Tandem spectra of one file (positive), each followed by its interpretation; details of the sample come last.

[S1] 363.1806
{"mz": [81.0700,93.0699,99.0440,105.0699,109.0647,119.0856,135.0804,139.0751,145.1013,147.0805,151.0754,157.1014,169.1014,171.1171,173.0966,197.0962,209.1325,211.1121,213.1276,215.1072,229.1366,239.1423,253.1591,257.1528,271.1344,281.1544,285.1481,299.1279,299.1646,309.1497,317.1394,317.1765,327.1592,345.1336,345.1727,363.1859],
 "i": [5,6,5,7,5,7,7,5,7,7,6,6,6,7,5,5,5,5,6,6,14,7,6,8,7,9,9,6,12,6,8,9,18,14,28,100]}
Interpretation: Mass differences fit 2 H2O to 327.1592, C2H6O to 317.1394, 3 H2O to 309.1497, CH2O2 + H2O to 299.1646. Small ions: 171.1171 C13H15+, 169.1014 C13H13+, 157.1014 C12H13+, 145.1013 C11H13+, 135.0804 C9H11O+, 119.0856 C9H11+, 109.0647 C7H9O+, 105.0699 C8H9+, 99.0440 C5H7O2+, 93.0699 C7H9+, 81.0700 C6H9+. Observed at 5.1 min.

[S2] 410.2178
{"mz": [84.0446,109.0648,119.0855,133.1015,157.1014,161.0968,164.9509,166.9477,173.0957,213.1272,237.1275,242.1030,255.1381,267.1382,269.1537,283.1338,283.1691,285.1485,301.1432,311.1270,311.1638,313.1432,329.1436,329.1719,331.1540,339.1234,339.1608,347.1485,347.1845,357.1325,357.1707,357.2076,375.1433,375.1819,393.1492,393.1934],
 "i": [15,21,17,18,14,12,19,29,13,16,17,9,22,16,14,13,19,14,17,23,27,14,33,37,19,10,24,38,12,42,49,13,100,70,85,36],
 "ann": ["","C7H9O+","C9H11+","C10H13+","C12H13+","C11H13O+","","","C12H13O+","C15H17O+","","C11H16NO5+","","C18H19O2+","C18H21O2+","C18H19O3+","C19H23O2+","C18H21O3+","C18H21O4+","C19H19O4+","C20H23O3+","C19H21O4+","","","C19H23O5+","","","C19H23O6+","C20H27O5+","","C21H25O5+","","","C21H27O6+","",""]}
Interpretation: C21H32NO7+; most likely C21H28O7 as [M+NH4]+. No structure assigned. Observed at 5.2 min.

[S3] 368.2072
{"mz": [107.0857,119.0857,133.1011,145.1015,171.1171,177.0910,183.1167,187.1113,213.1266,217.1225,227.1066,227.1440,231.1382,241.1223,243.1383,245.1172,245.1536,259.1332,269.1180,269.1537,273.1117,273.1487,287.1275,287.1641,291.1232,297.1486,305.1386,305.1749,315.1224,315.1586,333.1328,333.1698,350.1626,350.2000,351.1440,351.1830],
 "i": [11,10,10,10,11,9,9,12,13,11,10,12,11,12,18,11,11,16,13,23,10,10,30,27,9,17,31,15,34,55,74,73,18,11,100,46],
 "ann": ["C8H11+","C9H11+","C10H13+","C11H13+","C13H15+","C11H13O2+","C14H15+","C13H15O+","","C14H17O2+","","C16H19O+","C15H19O2+","C16H17O2+","C16H19O2+","","C16H21O2+","C16H19O3+","C17H17O3+","C18H21O2+","C16H17O4+","C17H21O3+","C17H19O4+","C18H23O3+","C16H19O5+","C19H21O3+","C17H21O5+","C18H25O4+","","C19H23O4+","","C19H25O5+","","","",""]}
Interpretation: C19H30NO6+; most likely C19H26O6 as [M+NH4]+. No structure assigned. Observed at 5.2 min.

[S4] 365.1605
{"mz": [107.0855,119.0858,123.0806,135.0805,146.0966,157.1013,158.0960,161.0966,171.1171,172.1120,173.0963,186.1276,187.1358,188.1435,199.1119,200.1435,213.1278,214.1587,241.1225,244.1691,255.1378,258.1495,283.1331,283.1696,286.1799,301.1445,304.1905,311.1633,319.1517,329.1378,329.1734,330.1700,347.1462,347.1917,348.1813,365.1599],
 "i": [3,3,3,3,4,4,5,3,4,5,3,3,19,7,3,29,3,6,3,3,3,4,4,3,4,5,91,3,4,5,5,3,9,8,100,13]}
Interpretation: Tentative composition C19H25O7+. This scan alone may not settle the call. Much of the strong signal is not assigned to this ion. Observed at 4.8 min.

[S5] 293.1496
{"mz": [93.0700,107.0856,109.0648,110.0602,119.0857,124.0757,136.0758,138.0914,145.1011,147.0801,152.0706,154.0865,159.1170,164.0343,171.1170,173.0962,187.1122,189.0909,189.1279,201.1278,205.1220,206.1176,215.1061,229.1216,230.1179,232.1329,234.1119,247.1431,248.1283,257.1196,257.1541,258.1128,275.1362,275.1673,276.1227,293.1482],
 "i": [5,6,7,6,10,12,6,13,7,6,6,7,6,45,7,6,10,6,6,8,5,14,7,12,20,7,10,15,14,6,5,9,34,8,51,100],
 "ann": ["C7H9+","C8H11+","C7H9O+","C6H8NO+","C9H11+","C7H10NO+","C8H10NO+","C8H12NO+","C11H13+","C10H11O+","C8H10NO2+","C8H12NO2+","C12H15+","C8H6NO3+","C13H15+","C12H13O+","C13H15O+","C12H13O2+","C13H17O+","C14H17O+","C13H17O2+","C12H16NO2+","C14H15O2+","","C14H16NO2+","C14H18NO2+","C13H16NO3+","C14H19N2O2+","C14H18NO3+","","","C15H16NO3+","","","C15H18NO4+","C15H21N2O4+ (precursor)"]}
Interpretation: C15H21N2O4+; most likely C15H20N2O4 as [M+H]+. No structure assigned. Observed at 4.5 min.
Structure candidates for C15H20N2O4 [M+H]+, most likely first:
- Bripiodionen, CC(C)C1OC(=C2C(=O)C(CC(N)=O)N=C2O)C=CC1C 0.18
- Epiderstatin, CC1CC(C)C(O)=NC1=CC(=O)CC1CC(=O)N=C(O)C1 0.05
- CC1CC(C)C(=O)C(C(=N)CC2CC(=O)NC(=O)C2)C1=O 0.04
- something else 0.73

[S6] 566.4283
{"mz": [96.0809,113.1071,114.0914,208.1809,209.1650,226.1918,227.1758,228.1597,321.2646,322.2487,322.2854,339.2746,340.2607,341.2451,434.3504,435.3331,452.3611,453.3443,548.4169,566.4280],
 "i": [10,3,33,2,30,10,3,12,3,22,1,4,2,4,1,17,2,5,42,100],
 "ann": ["C6H10N+","C6H13N2+","C6H12NO+","C12H22N3+","C12H21N2O+","C12H24N3O+","C12H23N2O2+","C12H22NO3+","","C18H32N3O2+","","C18H35N4O2+","","C18H33N2O4+","","C24H43N4O3+","","C24H45N4O4+","C30H54N5O4+","C30H56N5O5+ (precursor)"]}
Interpretation: [M+H]+ of C30H55N5O5; best candidate, uncertain: O=C1CCCCCNC(=O)CCCCCNC(=O)CCCCCNC(=O)CCCCCNC(=O)CCCCCN1. Observed at 4.9 min.
Structure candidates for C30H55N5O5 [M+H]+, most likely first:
- O=C1CCCCCNC(=O)CCCCCNC(=O)CCCCCNC(=O)CCCCCNC(=O)CCCCCN1 0.58
- something else 0.42

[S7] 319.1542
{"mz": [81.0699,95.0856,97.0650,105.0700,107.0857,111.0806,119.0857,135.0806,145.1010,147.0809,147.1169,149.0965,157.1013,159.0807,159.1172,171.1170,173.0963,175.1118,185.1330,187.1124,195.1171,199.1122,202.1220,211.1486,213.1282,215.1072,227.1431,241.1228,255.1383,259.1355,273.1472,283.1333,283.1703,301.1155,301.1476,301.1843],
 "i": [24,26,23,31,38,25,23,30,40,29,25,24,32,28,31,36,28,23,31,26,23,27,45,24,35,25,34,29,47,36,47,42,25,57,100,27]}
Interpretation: Mass differences fit 2 H2O to 283.1333, CH2O2 + H2O to 255.1383, C6H10O4 to 173.0963, C6H10O5 to 157.1013. Small ions: 171.1170 C13H15+, 159.1172 C12H15+, 157.1013 C12H13+, 149.0965 C10H13O+, 147.1169 C11H15+, 145.1010 C11H13+, 135.0806 C9H11O+, 119.0857 C9H11+, 111.0806 C7H11O+, 107.0857 C8H11+, 105.0700 C8H9+, 97.0650 C6H9O+, 95.0856 C7H11+, 81.0699 C6H9+. Observed at 4.7 min.

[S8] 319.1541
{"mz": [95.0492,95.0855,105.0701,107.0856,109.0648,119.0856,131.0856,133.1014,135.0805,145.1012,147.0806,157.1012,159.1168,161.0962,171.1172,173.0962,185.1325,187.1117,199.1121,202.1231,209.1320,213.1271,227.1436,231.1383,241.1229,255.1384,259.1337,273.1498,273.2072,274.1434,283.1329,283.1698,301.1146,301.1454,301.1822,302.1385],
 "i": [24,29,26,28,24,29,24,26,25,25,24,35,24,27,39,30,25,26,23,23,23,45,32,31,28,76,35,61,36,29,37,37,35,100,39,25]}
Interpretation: Mass differences fit 2 H2O to 283.1329, C2H4O2 to 259.1337, CH2O2 + H2O to 255.1384, C6H10O5 to 157.1012. Small ions: 171.1172 C13H15+, 159.1168 C12H15+, 157.1012 C12H13+, 145.1012 C11H13+, 135.0805 C9H11O+, 133.1014 C10H13+, 131.0856 C10H11+, 119.0856 C9H11+, 109.0648 C7H9O+, 107.0856 C8H11+, 105.0701 C8H9+, 95.0855 C7H11+, 95.0492 C6H7O+. Observed at 5.0 min.

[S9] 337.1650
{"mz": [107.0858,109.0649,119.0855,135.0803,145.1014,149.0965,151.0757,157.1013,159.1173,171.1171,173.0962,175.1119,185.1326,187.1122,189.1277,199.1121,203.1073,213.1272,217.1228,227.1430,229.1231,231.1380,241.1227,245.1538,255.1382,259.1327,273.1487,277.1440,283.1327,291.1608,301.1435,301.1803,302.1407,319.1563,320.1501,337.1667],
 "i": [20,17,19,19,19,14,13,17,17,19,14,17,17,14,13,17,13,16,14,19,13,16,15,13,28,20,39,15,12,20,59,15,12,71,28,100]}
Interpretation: Mass differences fit 2 H2O to 301.1435, CH2O2 + H2O to 273.1487, C6H10O5 to 175.1119, C6H12O6 to 157.1013. Small ions: 171.1171 C13H15+, 159.1173 C12H15+, 157.1013 C12H13+, 149.0965 C10H13O+, 145.1014 C11H13+, 135.0803 C9H11O+, 119.0855 C9H11+, 109.0649 C7H9O+, 107.0858 C8H11+. Observed at 4.8 min.

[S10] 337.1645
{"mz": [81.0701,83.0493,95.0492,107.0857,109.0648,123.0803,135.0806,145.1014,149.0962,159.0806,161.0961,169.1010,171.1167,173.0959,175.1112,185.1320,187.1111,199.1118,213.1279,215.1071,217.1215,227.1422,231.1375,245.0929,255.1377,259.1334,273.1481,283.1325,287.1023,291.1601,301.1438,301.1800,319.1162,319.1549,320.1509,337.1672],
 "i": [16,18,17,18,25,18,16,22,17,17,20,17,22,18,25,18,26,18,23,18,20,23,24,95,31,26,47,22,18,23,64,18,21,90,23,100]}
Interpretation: Mass differences fit H2O to 319.1549, 2 H2O to 301.1438, CH2O2 + H2O to 273.1481, C6H10O5 to 175.1112. Small ions: 171.1167 C13H15+, 169.1010 C13H13+, 149.0962 C10H13O+, 145.1014 C11H13+, 135.0806 C9H11O+, 123.0803 C8H11O+, 109.0648 C7H9O+, 107.0857 C8H11+, 95.0492 C6H7O+, 83.0493 C5H7O+, 81.0701 C6H9+. Observed at 4.9 min.

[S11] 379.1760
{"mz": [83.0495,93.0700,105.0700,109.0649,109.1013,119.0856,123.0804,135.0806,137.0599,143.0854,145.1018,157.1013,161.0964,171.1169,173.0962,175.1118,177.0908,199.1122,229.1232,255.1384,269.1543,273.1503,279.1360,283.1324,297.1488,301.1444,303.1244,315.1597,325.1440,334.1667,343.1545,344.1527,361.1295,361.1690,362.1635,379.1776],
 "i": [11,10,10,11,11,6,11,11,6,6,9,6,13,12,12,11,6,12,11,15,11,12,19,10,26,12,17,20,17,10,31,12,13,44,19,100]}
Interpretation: Mass differences fit 2 H2O to 343.1545, 3 H2O to 325.1440, CH2O2 + H2O to 315.1597, C6H12O6 to 199.1122. Small ions: 171.1169 C13H15+, 157.1013 C12H13+, 145.1018 C11H13+, 143.0854 C11H11+, 135.0806 C9H11O+, 123.0804 C8H11O+, 119.0856 C9H11+, 109.1013 C8H13+, 109.0649 C7H9O+, 105.0700 C8H9+, 93.0700 C7H9+, 83.0495 C5H7O+. Observed at 4.7 min.

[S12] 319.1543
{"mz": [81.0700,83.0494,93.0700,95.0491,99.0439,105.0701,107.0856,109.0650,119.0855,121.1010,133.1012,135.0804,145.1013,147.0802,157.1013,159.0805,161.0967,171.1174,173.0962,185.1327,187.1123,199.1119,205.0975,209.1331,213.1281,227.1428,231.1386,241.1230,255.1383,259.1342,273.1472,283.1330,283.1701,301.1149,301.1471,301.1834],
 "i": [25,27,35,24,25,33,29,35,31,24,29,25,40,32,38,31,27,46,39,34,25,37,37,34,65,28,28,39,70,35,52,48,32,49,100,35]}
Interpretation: Mass differences fit 2 H2O to 283.1330, CH2O2 + H2O to 255.1383, C6H10O4 to 173.0962, C6H10O5 to 157.1013. Small ions: 171.1174 C13H15+, 157.1013 C12H13+, 145.1013 C11H13+, 135.0804 C9H11O+, 133.1012 C10H13+, 121.1010 C9H13+, 119.0855 C9H11+, 109.0650 C7H9O+, 107.0856 C8H11+, 105.0701 C8H9+, 99.0439 C5H7O2+, 95.0491 C6H7O+, 93.0700 C7H9+, 83.0494 C5H7O+, 81.0700 C6H9+. Observed at 4.6 min.

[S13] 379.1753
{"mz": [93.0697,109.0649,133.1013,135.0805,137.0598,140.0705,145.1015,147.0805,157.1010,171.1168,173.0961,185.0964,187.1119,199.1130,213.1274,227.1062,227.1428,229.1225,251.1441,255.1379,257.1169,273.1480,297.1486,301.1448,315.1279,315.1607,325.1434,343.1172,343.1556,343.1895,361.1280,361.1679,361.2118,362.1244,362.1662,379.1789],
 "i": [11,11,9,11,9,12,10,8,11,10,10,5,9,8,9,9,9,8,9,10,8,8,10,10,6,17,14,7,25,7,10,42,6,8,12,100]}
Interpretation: Mass differences fit 3 H2O to 325.1434, C6H12O6 to 199.1130. Small ions: 171.1168 C13H15+, 157.1010 C12H13+, 145.1015 C11H13+, 140.0705 C7H10NO2+, 135.0805 C9H11O+, 133.1013 C10H13+, 109.0649 C7H9O+, 93.0697 C7H9+. Observed at 4.5 min.

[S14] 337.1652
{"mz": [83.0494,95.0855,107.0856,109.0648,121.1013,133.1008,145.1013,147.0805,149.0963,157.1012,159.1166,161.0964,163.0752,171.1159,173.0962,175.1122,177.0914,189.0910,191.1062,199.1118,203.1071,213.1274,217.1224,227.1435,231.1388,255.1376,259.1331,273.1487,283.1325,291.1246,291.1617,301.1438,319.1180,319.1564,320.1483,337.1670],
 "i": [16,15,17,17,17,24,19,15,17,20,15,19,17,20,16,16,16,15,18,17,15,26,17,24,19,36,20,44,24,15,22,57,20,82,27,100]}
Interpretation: Mass differences fit 2 H2O to 301.1438, 3 H2O to 283.1325, CH2O2 + H2O to 273.1487, C6H12O6 to 157.1012. Small ions: 159.1166 C12H15+, 157.1012 C12H13+, 149.0963 C10H13O+, 145.1013 C11H13+, 133.1008 C10H13+, 121.1013 C9H13+, 109.0648 C7H9O+, 107.0856 C8H11+, 95.0855 C7H11+, 83.0494 C5H7O+. Observed at 4.6 min.

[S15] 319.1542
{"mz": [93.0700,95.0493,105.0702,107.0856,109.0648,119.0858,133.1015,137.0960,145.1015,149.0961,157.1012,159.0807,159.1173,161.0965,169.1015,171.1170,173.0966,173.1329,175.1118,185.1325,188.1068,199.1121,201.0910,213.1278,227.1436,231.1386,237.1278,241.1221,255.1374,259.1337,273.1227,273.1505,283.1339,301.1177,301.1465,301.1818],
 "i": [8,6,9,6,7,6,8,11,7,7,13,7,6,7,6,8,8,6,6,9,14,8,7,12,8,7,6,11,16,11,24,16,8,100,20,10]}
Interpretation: Mass differences fit C2H4O2 to 259.1337, CH2O2 + H2O to 255.1374, C6H10O5 to 157.1012. Small ions: 173.1329 C13H17+, 171.1170 C13H15+, 169.1015 C13H13+, 159.1173 C12H15+, 157.1012 C12H13+, 149.0961 C10H13O+, 145.1015 C11H13+, 137.0960 C9H13O+, 133.1015 C10H13+, 119.0858 C9H11+, 109.0648 C7H9O+, 107.0856 C8H11+, 105.0702 C8H9+, 95.0493 C6H7O+, 93.0700 C7H9+. Observed at 5.1 min.

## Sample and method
Source given for the study: environmental samples
Instrument: Q Exactive
Study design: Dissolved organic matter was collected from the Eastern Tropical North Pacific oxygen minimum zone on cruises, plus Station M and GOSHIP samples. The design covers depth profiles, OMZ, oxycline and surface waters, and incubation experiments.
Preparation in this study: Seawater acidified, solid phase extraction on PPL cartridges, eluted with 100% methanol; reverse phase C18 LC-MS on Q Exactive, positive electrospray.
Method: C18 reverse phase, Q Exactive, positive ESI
Extract: solid phase extraction (PPL), methanol
Material: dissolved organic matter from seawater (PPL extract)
Data set: Lab ETNP 2017 and 2018
